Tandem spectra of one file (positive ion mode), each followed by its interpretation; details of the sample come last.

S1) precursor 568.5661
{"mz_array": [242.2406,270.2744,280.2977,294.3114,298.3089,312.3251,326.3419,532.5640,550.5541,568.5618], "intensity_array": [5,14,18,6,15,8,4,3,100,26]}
A weak lead: Cer 36:0;O2, C36H73NO3, [M+H]+. Estimated probability 0.69. It comes off at 712 s.
Peaks:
- 568.5618 C36H74NO3+ precursor
- 550.5541 C36H72NO2+ loss of H2O
- 312.3251 C20H42NO+
- 298.3089 C19H40NO+
- 280.2977 C19H38N+

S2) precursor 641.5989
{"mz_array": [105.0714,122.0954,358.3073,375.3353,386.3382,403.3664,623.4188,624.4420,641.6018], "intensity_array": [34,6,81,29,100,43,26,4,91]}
Ion C42H77N2O2+, likely [M+H]+ of C42H76N2O2; structure open. Estimated probability 0.88. It comes off at 712 s.
Peaks:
- 641.6018 C42H77N2O2+ precursor
- 403.3664 C26H47N2O+
- 386.3382 C26H44NO+
- 375.3353 C24H43N2O+
- 358.3073 C24H40NO+
- 122.0954 C8H12N+
Chance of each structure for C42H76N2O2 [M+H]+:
- CCCCCCCCCCCCCCCCCC(=O)NCc1cccc(CNC(=O)CCCCCCCCCCCCCCC)c1 (in silico): 21%
- not listed: 79%

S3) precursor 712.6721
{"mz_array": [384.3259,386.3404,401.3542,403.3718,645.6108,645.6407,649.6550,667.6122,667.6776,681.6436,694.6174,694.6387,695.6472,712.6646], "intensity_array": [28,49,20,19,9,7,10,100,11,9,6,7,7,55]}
Neutral losses: C2H7N to 667.6122. Tentative formulas, best first: C46H86N3O2+ (91% of fragment height). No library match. It comes off at 712 s.

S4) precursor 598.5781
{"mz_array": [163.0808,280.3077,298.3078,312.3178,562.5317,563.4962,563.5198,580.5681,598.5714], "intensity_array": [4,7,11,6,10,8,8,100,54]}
Ion formula probably C37H76NO4+. Estimated probability 0.73. It comes off at 713 s.
Peaks:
- 598.5714 C37H76NO4+ precursor
- 580.5681 C37H74NO3+ loss of H2O
- 298.3078 C19H40NO+

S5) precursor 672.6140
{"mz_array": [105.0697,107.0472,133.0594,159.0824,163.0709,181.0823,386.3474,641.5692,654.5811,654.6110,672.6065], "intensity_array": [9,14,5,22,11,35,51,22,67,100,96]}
Neutral losses: CH5N to 641.5692. By mass alone: 105.0697 C8H9+. No confident formula. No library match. It comes off at 713 s.

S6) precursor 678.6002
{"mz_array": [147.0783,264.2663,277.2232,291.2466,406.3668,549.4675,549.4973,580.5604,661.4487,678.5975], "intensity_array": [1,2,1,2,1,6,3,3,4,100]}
Composition C40H81NNaO5+; not identified further. This ion alone may not settle the call. It comes off at 713 s.

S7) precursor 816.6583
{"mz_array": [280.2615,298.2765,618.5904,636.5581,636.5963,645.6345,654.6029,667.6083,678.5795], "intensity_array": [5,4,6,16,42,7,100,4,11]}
A weak lead: HexCer 40:1;O4, C46H89NO10, [M+H]+. Estimated probability 0.61. It comes off at 713 s.
Peaks:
- 654.6029 C40H80NO5+
- 636.5963 C40H78NO4+
- 636.5581 C39H74NO5+
- 298.2765 C18H36NO2+
- 280.2615 C18H34NO+

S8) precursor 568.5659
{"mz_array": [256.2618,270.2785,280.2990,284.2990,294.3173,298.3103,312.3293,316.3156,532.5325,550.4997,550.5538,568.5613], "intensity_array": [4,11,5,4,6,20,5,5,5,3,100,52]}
A weak lead: Cer 36:0;O2, C36H73NO3, [M+H]+. Estimated probability 0.59. It comes off at 714 s.
Peaks:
- 568.5613 C36H74NO3+ precursor
- 550.5538 C36H72NO2+ loss of H2O
- 298.3103 C19H40NO+
- 294.3173 C20H40N+
- 280.2990 C19H38N+
- 270.2785 C17H36NO+
- 256.2618 C16H34NO+

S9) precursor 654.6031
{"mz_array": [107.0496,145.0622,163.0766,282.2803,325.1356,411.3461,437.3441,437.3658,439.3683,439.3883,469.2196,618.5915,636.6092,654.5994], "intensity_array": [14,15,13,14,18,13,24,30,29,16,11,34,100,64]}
Composition C40H80NO5+; not identified further. This scan alone may not settle the call. It comes off at 714 s.

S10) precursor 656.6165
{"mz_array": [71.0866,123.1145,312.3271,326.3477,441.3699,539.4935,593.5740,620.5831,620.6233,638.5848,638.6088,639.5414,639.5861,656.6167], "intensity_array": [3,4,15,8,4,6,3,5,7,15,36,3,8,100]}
Ion formula probably C40H82NO5+. Class: Sphingolipids. Estimated probability 0.82. It comes off at 715 s.
Peaks:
- 656.6167 C40H82NO5+ precursor
- 638.6088 C40H80NO4+ loss of H2O
- 312.3271 C20H42NO+
- 71.0866 C5H11+

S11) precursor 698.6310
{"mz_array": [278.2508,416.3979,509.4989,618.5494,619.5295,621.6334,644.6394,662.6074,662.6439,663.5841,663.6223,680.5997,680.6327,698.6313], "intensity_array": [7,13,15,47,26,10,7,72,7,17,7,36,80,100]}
Ion formula probably C42H84NO6+. This scan alone may not settle the call. It comes off at 718 s.

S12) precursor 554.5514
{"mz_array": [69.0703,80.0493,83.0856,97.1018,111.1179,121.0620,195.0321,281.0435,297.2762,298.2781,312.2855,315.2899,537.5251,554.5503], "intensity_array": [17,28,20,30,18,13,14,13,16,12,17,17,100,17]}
Ion formula probably C35H72NO3+. Estimated probability 0.83. It comes off at 720 s.
Peaks:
- 554.5503 C35H72NO3+ precursor
- 537.5251 C35H69O3+ loss of NH3
- 315.2899 C19H39O3+
- 297.2762 C19H37O2+
- 111.1179 C8H15+
- 97.1018 C7H13+
- 83.0856 C6H11+
- 69.0703 C5H9+

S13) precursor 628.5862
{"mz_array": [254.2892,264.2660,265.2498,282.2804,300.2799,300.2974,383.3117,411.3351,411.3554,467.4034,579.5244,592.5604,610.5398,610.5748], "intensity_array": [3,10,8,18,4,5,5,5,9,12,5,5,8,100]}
A weak lead: Cer 38:0;O4, C38H77NO5, [M+H]+. This scan alone may not settle the call. Estimated probability 0.56. It comes off at 720 s.
Peaks:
- 610.5748 C38H76NO4+ loss of H2O
- 282.2804 C18H36NO+

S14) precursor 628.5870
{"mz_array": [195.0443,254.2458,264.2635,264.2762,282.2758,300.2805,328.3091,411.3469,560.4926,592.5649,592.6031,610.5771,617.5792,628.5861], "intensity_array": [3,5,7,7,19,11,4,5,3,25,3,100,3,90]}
A weak lead: Cer 38:0;O4, C38H77NO5, [M+H]+. Estimated probability 0.58. It comes off at 721 s.
Peaks:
- 628.5861 C38H78NO5+ precursor
- 610.5771 C38H76NO4+ loss of H2O
- 592.5649 C38H74NO3+ loss of 2 H2O
- 254.2458 C16H32NO+

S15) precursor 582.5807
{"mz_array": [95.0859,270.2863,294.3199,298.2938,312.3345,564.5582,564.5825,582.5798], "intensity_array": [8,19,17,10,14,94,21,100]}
Composition C37H76NO3+; not identified further. This scan alone may not settle the call. Much of the strong signal is not assigned to this ion. It comes off at 723 s.

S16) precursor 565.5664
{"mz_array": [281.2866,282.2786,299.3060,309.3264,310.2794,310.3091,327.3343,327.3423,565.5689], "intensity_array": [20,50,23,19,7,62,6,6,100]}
Likely N-[2-(hexadecanoylamino)ethyl]octadecanamide, CCCCCCCCCCCCCCCCCC(=O)NCCNC(=O)CCCCCCCCCCCCCCC or a close isomer (C36H72N2O2, [M+H]+). Estimated probability 0.71. It comes off at 725 s.
Peaks:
- 565.5689 C36H73N2O2+ precursor
- 327.3343 C20H43N2O+
- 310.3091 C20H40NO+
- 309.3264 C20H41N2+
- 299.3060 C18H39N2O+
- 282.2786 C18H36NO+
Chance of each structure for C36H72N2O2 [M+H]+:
- N-[2-(hexadecanoylamino)ethyl]octadecanamide, CCCCCCCCCCCCCCCCCC(=O)NCCNC(=O)CCCCCCCCCCCCCCC: 71%
- not listed: 29%

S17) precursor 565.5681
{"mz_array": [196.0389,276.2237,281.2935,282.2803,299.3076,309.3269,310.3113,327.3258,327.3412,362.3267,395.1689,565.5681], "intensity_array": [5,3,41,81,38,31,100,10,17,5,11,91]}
Likely N-[2-(hexadecanoylamino)ethyl]octadecanamide, CCCCCCCCCCCCCCCCCC(=O)NCCNC(=O)CCCCCCCCCCCCCCC or a close isomer (C36H72N2O2, [M+H]+). Class: Fatty Acyls. Estimated probability 0.73. It comes off at 727 s.
Peaks:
- 565.5681 C36H73N2O2+ precursor
- 327.3258 C21H43O2+
- 310.3113 C20H40NO+
- 309.3269 C20H41N2+
- 299.3076 C18H39N2O+
- 282.2803 C18H36NO+
- 281.2935 C18H37N2+
Chance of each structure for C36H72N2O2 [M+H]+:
- N-[2-(hexadecanoylamino)ethyl]octadecanamide, CCCCCCCCCCCCCCCCCC(=O)NCCNC(=O)CCCCCCCCCCCCCCC: 73%
- not listed: 27%

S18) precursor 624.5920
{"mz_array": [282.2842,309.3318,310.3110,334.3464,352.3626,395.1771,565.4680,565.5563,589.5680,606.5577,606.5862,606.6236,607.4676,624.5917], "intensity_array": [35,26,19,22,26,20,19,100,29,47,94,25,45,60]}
Ion formula probably C39H78NO4+. Estimated probability 0.85. It comes off at 729 s.
Peaks:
- 624.5917 C39H78NO4+ precursor
- 606.5862 C39H76NO3+ loss of H2O
- 565.5563 C37H73O3+ loss of C2H5NO
- 334.3464 C23H44N+
- 310.3110 C20H40NO+

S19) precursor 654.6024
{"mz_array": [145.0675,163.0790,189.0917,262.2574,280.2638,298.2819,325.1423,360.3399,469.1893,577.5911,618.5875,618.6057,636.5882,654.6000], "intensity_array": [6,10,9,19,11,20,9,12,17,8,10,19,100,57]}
Probably Cer 40:1;O4, C40H79NO5, as [M+H]+. Estimated probability 0.75. It comes off at 729 s.
Peaks:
- 654.6000 C40H80NO5+ precursor
- 636.5882 C40H78NO4+ loss of H2O
- 618.5875 C40H76NO3+ loss of 2 H2O
- 577.5911 C39H77O2+ loss of CH3NO3
- 280.2638 C18H34NO+
- 189.0917 C12H13O2+

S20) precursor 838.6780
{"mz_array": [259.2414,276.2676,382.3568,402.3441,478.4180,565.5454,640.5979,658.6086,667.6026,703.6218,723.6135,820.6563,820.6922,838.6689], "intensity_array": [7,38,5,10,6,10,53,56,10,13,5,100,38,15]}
Composition C49H92NO9+; not identified further. Class: Sphingolipids. Estimated probability 0.97. It comes off at 732 s.
Peaks:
- 838.6689 C49H92NO9+ precursor
- 723.6135 C44H83O7+
- 703.6218 C45H83O5+
- 658.6086 C43H80NO3+
- 640.5979 C43H78NO2+
- 276.2676 C19H34N+
- 259.2414 C19H31+

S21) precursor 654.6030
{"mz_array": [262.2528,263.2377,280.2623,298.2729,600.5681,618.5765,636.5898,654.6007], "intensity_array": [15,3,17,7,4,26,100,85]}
A weak lead: Cer 40:1;O4, C40H79NO5, [M+H]+. Estimated probability 0.66. It comes off at 736 s.
Peaks:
- 654.6007 C40H80NO5+ precursor
- 636.5898 C40H78NO4+ loss of H2O
- 618.5765 C40H76NO3+ loss of 2 H2O
- 298.2729 C18H36NO2+
- 280.2623 C18H34NO+
- 262.2528 C18H32N+

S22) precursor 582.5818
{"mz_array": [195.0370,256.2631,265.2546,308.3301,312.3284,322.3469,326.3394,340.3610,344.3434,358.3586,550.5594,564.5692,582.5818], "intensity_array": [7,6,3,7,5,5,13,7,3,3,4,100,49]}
Probably Cer 37:0;O2, C37H75NO3, as [M+H]+. Estimated probability 0.73. It comes off at 737 s.
Peaks:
- 582.5818 C37H76NO3+ precursor
- 564.5692 C37H74NO2+ loss of H2O
- 326.3394 C21H44NO+
- 322.3469 C22H44N+
- 312.3284 C20H42NO+
- 308.3301 C21H42N+
- 256.2631 C16H34NO+

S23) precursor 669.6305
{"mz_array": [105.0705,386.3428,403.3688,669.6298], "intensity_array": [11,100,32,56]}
Tentatively CCCCCCCCCCCCCCCCCC(=O)NCc1cccc(CNC(=O)CCCCCCCCCCCCCCCCC)c1 or a related isomer (C44H80N2O2, [M+H]+). Estimated probability 0.60. It comes off at 742 s.
Peaks:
- 669.6298 C44H81N2O2+ precursor
- 403.3688 C26H47N2O+
- 386.3428 C26H44NO+
- 105.0705 C8H9+
Chance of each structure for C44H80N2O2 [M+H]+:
- CCCCCCCCCCCCCCCCCC(=O)NCc1cccc(CNC(=O)CCCCCCCCCCCCCCCCC)c1: 60%
- not listed: 40%

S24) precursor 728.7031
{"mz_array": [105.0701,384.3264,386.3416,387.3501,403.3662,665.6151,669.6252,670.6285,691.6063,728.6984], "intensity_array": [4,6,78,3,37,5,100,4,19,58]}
Neutral losses: C3H9N to 669.6252. Tentative formulas, best first: C47H90N3O2+ (76% of fragment height). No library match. It comes off at 743 s.

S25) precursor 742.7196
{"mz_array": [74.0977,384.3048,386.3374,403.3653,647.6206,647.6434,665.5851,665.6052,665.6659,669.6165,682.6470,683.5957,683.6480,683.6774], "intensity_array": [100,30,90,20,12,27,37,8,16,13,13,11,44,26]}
Neutral losses: C3H9N to 683.6480. By mass alone: 74.0977 C4H12N+. No confident formula. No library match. It comes off at 743 s.

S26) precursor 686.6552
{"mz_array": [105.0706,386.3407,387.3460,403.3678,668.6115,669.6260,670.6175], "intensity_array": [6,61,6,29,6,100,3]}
Ion C44H84N3O2+, likely [M+NH4]+ of C44H80N2O2; structure open. Estimated probability 0.80. It comes off at 744 s.
Peaks:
- 669.6260 C44H81N2O2+ loss of NH3
- 403.3678 C26H47N2O+
- 386.3407 C26H44NO+
- 105.0706 C8H9+
Chance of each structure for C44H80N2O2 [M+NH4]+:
- CCCCCCCCCCCCCCCCCC(=O)NCc1cccc(CNC(=O)CCCCCCCCCCCCCCCCC)c1: 48%
- CCCCCCCCCCCCCCCCCC(=O)NCc1ccc(CNC(=O)CCCCCCCCCCCCCCCCC)cc1: 3%
- not listed: 49%

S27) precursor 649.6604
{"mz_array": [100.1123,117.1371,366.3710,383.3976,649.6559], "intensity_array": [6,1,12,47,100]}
Tentatively N-[6-(octadecanoylamino)hexyl]octadecanamide, CCCCCCCCCCCCCCCCCC(=O)NCCCCCCNC(=O)CCCCCCCCCCCCCCCCC or a related isomer (C42H84N2O2, [M+H]+). Class: Fatty Acyls. Estimated probability 0.62. It comes off at 746 s.
Peaks:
- 649.6559 C42H85N2O2+ precursor
- 383.3976 C24H51N2O+
- 366.3710 C24H48NO+
- 100.1123 C6H14N+
Chance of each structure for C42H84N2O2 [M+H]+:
- N-[6-(octadecanoylamino)hexyl]octadecanamide, CCCCCCCCCCCCCCCCCC(=O)NCCCCCCNC(=O)CCCCCCCCCCCCCCCCC: 62%
- not listed: 38%

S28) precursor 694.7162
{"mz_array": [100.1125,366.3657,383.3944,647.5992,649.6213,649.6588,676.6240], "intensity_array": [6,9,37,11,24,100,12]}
Neutral losses: C2H7N to 649.6588. By mass alone: 100.1125 C6H14N+. No confident formula. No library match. It comes off at 746 s.

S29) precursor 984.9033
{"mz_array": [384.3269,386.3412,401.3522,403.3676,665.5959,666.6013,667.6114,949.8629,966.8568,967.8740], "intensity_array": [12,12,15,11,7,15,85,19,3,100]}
Neutral losses: NH3 to 967.8740, H2O + NH3 to 949.8629. No confident formula. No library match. It comes off at 757 s.

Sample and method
Source given for the study: unidentified soil organisms
MS platform: TripleTOF 5600
Study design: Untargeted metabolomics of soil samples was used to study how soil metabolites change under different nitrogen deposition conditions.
Method: positive mode, TripleTOF 5600
Material: soil
Dataset: Nitrogen deposition soil samples
